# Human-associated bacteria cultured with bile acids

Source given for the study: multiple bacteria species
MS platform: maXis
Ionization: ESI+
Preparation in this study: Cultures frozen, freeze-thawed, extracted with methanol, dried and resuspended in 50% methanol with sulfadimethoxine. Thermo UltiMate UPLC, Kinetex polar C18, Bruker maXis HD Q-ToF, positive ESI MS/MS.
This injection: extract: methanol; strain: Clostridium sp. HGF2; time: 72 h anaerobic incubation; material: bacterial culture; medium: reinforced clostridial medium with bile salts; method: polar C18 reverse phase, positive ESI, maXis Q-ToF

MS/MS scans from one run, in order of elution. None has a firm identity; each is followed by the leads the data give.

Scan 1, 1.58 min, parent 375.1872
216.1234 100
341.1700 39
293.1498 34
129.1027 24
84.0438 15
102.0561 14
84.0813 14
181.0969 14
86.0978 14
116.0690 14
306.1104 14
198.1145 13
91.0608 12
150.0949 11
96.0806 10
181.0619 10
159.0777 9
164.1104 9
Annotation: Low-mass fragments fit 129.1027 C6H13N2O+, 96.0806 C6H10N+, 84.0813 C5H10N+, 84.0438 C4H6NO+. Often a marker: 84.0438 (glutamate or glutamine fragment); isomers are possible.

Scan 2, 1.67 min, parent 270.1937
211.1447 100 C11H19N2O2+ (CH5N3 lost)
183.1490 43 C10H19N2O+ (C2H5N3O lost)
84.0802 29 C5H10N+
138.1280 23 C9H16N+
270.1941 22 precursor
98.0575 15
129.1022 14 C6H13N2O+
212.1458 11
167.0909 10
86.0974 9 C5H12N+
120.0794 9
99.0675 9
116.0675 9
175.1212 9
253.1667 9 C12H21N4O2+ (NH3 lost)
85.0399 8 C3H5N2O+
127.0852 8
146.0663 8
Annotation: Tentative composition C12H24N5O2+. This scan alone may not settle the call. Estimated probability 0.68.
Candidates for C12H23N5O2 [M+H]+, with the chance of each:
- cyclo(L-Leu-Arg), CC(C)CC1NC(=O)C(CCCNC(=N)N)NC1=O 0.25
- CCC(C)C1NC(=O)C(CCCNC(=N)N)NC1=O (in silico) 0.03
- other 0.72

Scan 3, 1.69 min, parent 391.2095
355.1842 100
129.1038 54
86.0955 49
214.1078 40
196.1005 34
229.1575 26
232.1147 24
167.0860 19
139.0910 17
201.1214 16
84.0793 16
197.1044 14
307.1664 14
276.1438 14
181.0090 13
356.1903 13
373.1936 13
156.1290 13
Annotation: Losses from the precursor: C6H10O5 to 229.1575. Low-mass fragments fit 86.0955 C5H12N+. Often a marker: 86.0955 (leucine or isoleucine immonium); isomers are possible.

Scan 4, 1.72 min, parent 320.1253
159.0921 100 C10H11N2+
132.0800 30 C9H10N+
144.0793 26
130.0643 24 C9H8N+
170.0603 16 C11H8NO+
141.0642 15
86.0952 15
84.0445 11 C4H6NO+
102.0541 11 C4H8NO2+
129.1018 11 C6H13N2O+
201.1245 10
303.0977 10 C15H15N2O5+ (NH3 lost)
111.0707 10
84.0786 9
142.0676 9
169.0642 8 C12H9O+
173.1274 8
110.0692 8
Annotation: Likely Tryptophyl-Aspartate, NC(Cc1c[nH]c2ccccc12)C(=O)NC(CC(=O)O)C(=O)O or a close isomer (C15H17N3O5, [M+H]+). Estimated probability 0.72.
Candidates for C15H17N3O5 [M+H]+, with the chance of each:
- Tryptophyl-Aspartate, NC(Cc1c[nH]c2ccccc12)C(=O)NC(CC(=O)O)C(=O)O 0.72
- other 0.28

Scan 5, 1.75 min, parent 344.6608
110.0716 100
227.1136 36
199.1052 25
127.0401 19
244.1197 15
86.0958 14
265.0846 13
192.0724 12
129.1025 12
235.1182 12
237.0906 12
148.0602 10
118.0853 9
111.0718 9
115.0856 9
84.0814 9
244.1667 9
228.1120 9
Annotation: Low-mass fragments fit 129.1025 C6H13N2O+, 118.0853 C5H12NO2+, 115.0856 C5H11N2O+, 86.0958 C5H12N+, 84.0814 C5H10N+.

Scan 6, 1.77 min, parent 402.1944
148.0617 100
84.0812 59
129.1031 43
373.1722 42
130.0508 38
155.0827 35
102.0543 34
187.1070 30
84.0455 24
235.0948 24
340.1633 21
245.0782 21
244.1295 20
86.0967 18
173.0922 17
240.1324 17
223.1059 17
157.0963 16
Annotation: Low-mass fragments fit 130.0508 C5H8NO3+, 129.1031 C6H13N2O+, 102.0543 C4H8NO2+, 86.0967 C5H12N+, 84.0812 C5H10N+. Often a marker: 86.0967 (leucine or isoleucine immonium), 84.0812 (lysine or pipecolate immonium); isomers are possible.

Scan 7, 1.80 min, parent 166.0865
120.0800 100 C8H10N+ phenylalanine immonium
103.0535 40 C8H7+ (CH5NO2 lost)
84.9591 30
93.0707 15 C7H9+ (C2H3NO2 lost)
104.0563 11
102.9679 7
121.0832 7
107.0229 4
117.0748 4
91.0502 4
119.0762 4
118.0673 4
140.9921 3
120.9764 3
116.0584 3
138.0718 3
119.0501 3
137.0856 3
Annotation: [M+H]+ of C9H11NO2, probably Phenylalanine, NC(Cc1ccccc1)C(=O)O. Class: Carboxylic acids and derivatives. This scan alone may not settle the call. Estimated probability 0.84.
Candidates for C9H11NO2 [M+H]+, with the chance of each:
- Phenylalanine, NC(Cc1ccccc1)C(=O)O 0.84
- other 0.16

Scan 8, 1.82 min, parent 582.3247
129.1021 100 C6H13N2O+
582.3186 29 precursor
215.1371 23
454.2281 20 C20H32N5O7+
240.1351 18 C11H18N3O3+
84.0803 15 C5H10N+
357.1730 13 C10H25N6O8+
368.1907 10
455.2362 9 C22H35N2O8+
84.0439 9 C4H6NO+
187.1104 7
226.1201 7
240.0993 7
216.1405 6
396.1834 5 C12H26N7O8+
351.1661 5 C16H23N4O5+
244.1243 5 C5H18N5O6+
195.0778 5
Annotation: C26H44N7O8+; most likely C26H43N7O8 as [M+H]+. No structure assigned. Estimated probability 0.81.
Candidates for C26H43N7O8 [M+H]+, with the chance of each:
- CC(C)C(NC(=O)C1CCCN1C(=O)C(CCCCN)NC(=O)C(CCC(N)=O)NC(=O)C1CCC(=O)N1)C(=O)O (in silico) 0.14
- other 0.86

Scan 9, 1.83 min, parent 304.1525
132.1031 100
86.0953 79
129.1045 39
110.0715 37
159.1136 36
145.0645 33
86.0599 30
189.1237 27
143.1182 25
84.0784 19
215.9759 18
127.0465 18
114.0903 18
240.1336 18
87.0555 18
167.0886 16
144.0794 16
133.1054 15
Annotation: Tentative composition C12H22N3O6+. This scan alone may not settle the call.

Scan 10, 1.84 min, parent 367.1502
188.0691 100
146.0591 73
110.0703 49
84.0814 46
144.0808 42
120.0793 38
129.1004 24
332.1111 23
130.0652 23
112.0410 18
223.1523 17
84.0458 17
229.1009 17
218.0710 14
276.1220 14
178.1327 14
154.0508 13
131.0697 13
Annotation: Composition C17H23N2O7+; not identified further.

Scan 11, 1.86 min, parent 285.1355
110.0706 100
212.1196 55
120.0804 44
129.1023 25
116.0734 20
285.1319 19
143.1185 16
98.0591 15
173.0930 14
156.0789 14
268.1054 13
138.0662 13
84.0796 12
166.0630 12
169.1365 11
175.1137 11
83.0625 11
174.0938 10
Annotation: Tentative composition C15H17N4O2+. This scan alone may not settle the call.

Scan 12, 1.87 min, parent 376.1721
86.0952 100
181.0607 90 C8H9N2O3+
199.0741 86 C11H9N3O+•
132.1013 64 C6H14NO2+
102.0535 49
84.0443 48 C4H6NO+
110.0720 43 C5H8N3+
84.0815 43 C5H10N+
129.1021 37 C6H13N2O+
88.0388 36 C3H6NO2+
183.1147 30
141.1016 26 C7H13N2O+
155.0792 26
247.1287 24 C10H19N2O5+
217.0810 24 C8H13N2O5+
201.1247 23
171.0770 23 C7H11N2O3+
312.1653 22
Annotation: Tentative composition C15H26N3O8+. Estimated probability 0.53.
Candidates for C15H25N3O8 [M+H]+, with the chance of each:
- Glu-Asp-Leu, CC(C)CC(NC(=O)C(CC(=O)O)NC(=O)C(N)CCC(=O)O)C(=O)O 0.15
- Asp-Glu-Leu, CC(C)CC(NC(=O)C(CCC(=O)O)NC(=O)C(N)CC(=O)O)C(=O)O 0.07
- Asp-Glu-Ile, CCC(C)C(NC(=O)C(CCC(=O)O)NC(=O)C(N)CC(=O)O)C(=O)O 0.06
- Glu-Asp-Ile, CCC(C)C(NC(=O)C(CC(=O)O)NC(=O)C(N)CCC(=O)O)C(=O)O 0.06
- other 0.66

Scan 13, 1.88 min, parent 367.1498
188.0708 100 C11H10NO2+
146.0600 84 C9H8NO+
144.0796 47
156.0816 43 C11H10N+
229.0972 35 C13H13N2O2+
332.1136 23 C17H18NO6+ (H2O + NH3 lost)
168.0815 23 C12H10N+
218.0638 21
130.0640 19
132.0793 19
189.0734 16
276.1220 16 C15H18NO4+ (C2H5NO3 lost)
303.1348 15 C16H19N2O4+ (CH2O2 + H2O lost)
258.1132 15 C15H16NO3+
183.0911 14 C12H11N2+
118.0654 11 C8H8N+
170.0604 10 C11H8NO+
202.0849 10
Annotation: Tentatively 1-beta-D-Glucopyranosyl-L-tryptophan, NC(Cc1cn(C2OC(CO)C(O)C(O)C2O)c2ccccc12)C(=O)O (C17H22N2O7, [M+H]+). Estimated probability 0.70.
Candidates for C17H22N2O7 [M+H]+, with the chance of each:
- 1-beta-D-Glucopyranosyl-L-tryptophan, NC(Cc1cn(C2OC(CO)C(O)C(O)C2O)c2ccccc12)C(=O)O 0.70
- Tryptophan 2-C-mannoside, NC(Cc1c(C2OC(CO)C(O)C(O)C2O)[nH]c2ccccc12)C(=O)O 0.09
- other 0.21

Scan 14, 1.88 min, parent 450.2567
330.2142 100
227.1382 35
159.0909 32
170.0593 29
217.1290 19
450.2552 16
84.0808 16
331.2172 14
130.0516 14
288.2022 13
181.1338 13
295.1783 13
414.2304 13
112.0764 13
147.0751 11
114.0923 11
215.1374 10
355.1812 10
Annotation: Losses from the precursor: C6H10O5 to 288.2022. Low-mass fragments fit 159.0909 C10H11N2+, 114.0923 C6H12NO+, 112.0764 C6H10NO+, 84.0808 C5H10N+. Often a marker: 159.0909 (tryptophan immonium), 84.0808 (lysine or pipecolate immonium); isomers are possible.

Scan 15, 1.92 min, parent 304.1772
245.1293 100 C14H17N2O2+ (CH5N3 lost)
217.1334 50 C13H17N2O+ (C2H5N3O lost)
304.1758 25 precursor
120.0812 16 C8H10N+
246.1319 16
98.0598 15 C5H8NO+
86.0964 14 C5H12N+
200.1077 12 C13H14NO+
287.1520 11
175.0853 9
91.0538 9 C7H7+
259.1516 7
218.1395 7
201.1120 6
102.0896 5
203.0812 5 C11H11N2O2+
84.0796 5
244.1423 5
Annotation: Likely N=C(N)NCCCC1NC(=O)C(Cc2ccccc2)NC1=O or a close isomer (C15H21N5O2, [M+H]+). Estimated probability 0.73.
Candidates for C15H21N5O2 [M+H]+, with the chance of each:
- N=C(N)NCCCC1NC(=O)C(Cc2ccccc2)NC1=O 0.73
- other 0.27

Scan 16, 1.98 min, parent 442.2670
230.1116 100
213.0893 36 C12H11N3O+•
185.1636 23
86.0967 20 C5H12N+
127.0848 18
188.0707 14 C11H10NO2+
133.0604 13 C4H9N2O3+
217.0832 11 C8H13N2O5+
136.0757 10 C8H10NO+
143.1173 10 C7H15N2O+
183.0935 10
425.7289 10
412.9325 9
130.0653 9 C9H8N+
231.1210 9
116.0708 8 C5H10NO2+
96.0788 8
265.0847 7
Annotation: C20H36N5O6+; most likely C20H35N5O6 as [M+H]+. No structure assigned. This scan alone may not settle the call. Estimated probability 0.92.
Candidates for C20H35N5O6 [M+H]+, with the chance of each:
- CC(C)CC(N)C(=O)NC(C(=O)N1CCCC1C(=O)NC(CC(N)=O)C(=O)O)C(C)C (in silico) 0.08
- CCC(C)C(N)C(=O)NC(C(=O)N1CCCC1C(=O)NC(CC(N)=O)C(=O)O)C(C)C (in silico) 0.05
- other 0.87

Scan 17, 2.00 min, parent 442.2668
230.1144 100 C9H16N3O4+
86.0956 21 C5H12N+
213.0862 18 C9H13N2O4+
133.0597 18
185.1644 13 C10H21N2O+
188.0688 11
231.1138 11 C13H15N2O2+
244.1254 8 C5H18N5O6+
186.1659 6
221.0966 6 C16H13O+
205.0970 6 C11H13N2O2+
442.2715 6
159.0905 6
137.0831 5
169.1324 5
214.0920 5
182.0879 5
315.1453 5
Annotation: C20H36N5O6+; most likely C20H35N5O6 as [M+H]+. No structure assigned. This scan alone may not settle the call. Estimated probability 0.92.
Candidates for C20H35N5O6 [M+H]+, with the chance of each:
- CC(C)CC(N)C(=O)NC(C(=O)N1CCCC1C(=O)NC(CC(N)=O)C(=O)O)C(C)C (in silico) 0.08
- CCC(C)C(N)C(=O)NC(C(=O)N1CCCC1C(=O)NC(CC(N)=O)C(=O)O)C(C)C (in silico) 0.05
- other 0.87

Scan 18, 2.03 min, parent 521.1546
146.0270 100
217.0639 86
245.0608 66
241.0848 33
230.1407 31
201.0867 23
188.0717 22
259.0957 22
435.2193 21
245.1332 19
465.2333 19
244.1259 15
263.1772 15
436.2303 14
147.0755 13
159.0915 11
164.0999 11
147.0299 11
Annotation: Low-mass fragments fit 159.0915 C10H11N2+, 147.0755 C5H11N2O3+.

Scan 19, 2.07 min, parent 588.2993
303.1277 100
285.1234 88 C16H17N2O3+
187.1087 65 C8H15N2O3+
384.1841 36
188.0720 24
268.0891 22 C6H14N5O7+
356.1967 19
146.0578 19
286.1191 18 C15H16N3O3+
202.0853 17 C12H12NO2+
257.1257 16
173.1270 15
342.0789 15 C10H12N7O7+
169.0948 13 C6H11N5O+•
115.0883 12
330.1882 12
86.0951 12
339.1747 11
Annotation: C24H42N7O10+; most likely C24H41N7O10 as [M+H]+. No structure assigned. This scan alone may not settle the call. Estimated probability 0.87.

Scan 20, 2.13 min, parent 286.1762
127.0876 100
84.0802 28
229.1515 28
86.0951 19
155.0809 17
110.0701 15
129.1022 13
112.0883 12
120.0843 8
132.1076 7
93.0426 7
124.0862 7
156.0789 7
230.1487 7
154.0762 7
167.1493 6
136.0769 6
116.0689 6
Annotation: C13H24N3O4+; most likely C13H23N3O4 as [M+H]+. No structure assigned.

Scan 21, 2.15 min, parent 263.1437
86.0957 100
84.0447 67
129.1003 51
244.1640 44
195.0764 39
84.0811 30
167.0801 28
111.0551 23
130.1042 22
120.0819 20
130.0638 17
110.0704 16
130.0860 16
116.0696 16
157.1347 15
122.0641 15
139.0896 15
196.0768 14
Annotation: Composition C11H23N2O3S+; not identified further. This scan alone may not settle the call.

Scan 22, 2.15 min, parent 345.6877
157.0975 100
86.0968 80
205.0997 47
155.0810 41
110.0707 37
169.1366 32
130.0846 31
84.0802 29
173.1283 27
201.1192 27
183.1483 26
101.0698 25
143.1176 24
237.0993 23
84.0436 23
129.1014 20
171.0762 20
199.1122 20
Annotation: Low-mass fragments fit 110.0707 C5H8N3+, 86.0968 C5H12N+, 84.0802 C5H10N+, 84.0436 C4H6NO+. Often a marker: 110.0707 (histidine immonium), 86.0968 (leucine or isoleucine immonium), 84.0802 (lysine or pipecolate immonium); isomers are possible.

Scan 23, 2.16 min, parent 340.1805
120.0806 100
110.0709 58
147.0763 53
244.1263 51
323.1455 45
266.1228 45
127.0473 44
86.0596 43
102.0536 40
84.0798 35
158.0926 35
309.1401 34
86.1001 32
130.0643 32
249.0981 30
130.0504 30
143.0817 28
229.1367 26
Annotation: Low-mass fragments fit 147.0763 C5H11N2O3+, 130.0643 C9H8N+, 130.0504 C5H8NO3+, 120.0806 C8H10N+, 110.0709 C5H8N3+, 86.0596 C4H8NO+, 84.0798 C5H10N+. Often a marker: 130.0643 (indole methylene), 120.0806 (phenylalanine immonium), 110.0709 (histidine immonium); isomers are possible.

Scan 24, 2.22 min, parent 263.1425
86.0965 100 C5H12N+
129.1024 38 C6H13N2O+
84.0801 32 C5H10N+
244.1660 27
84.0440 24 C4H6NO+
130.0513 13
147.1114 12
87.0995 11
157.1338 10 C8H17N2O+
130.0897 9
130.1003 9
120.0793 8
104.0533 7 C4H10NS+
110.0706 6
133.0332 4
150.0553 4
167.0841 4
174.1339 4
Annotation: C11H23N2O3S+; most likely C11H22N2O3S as [M+H]+. No structure assigned. This scan alone may not settle the call. Estimated probability 0.85.

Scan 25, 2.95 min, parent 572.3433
473.2744 100 C25H37N4O5+ (C5H9NO lost)
326.2082 74 C16H28N3O4+
229.1536 66
376.2267 49 C25H30NO2+
197.1251 40 C5H17N4O4+
340.1654 40 C19H22N3O3+
474.2771 36
126.0535 31 C4H6N4O+•
226.1217 27 C15H16NO+
86.0972 26 C5H12N+
169.1362 25
245.1289 24 C14H17N2O2+
136.0726 23
116.0731 21
217.1342 20 C13H17N2O+
377.2305 18
441.7202 18
279.1743 18 C20H23O+
Annotation: Tentative composition C30H46N5O6+. This scan alone may not settle the call. Estimated probability 0.76.
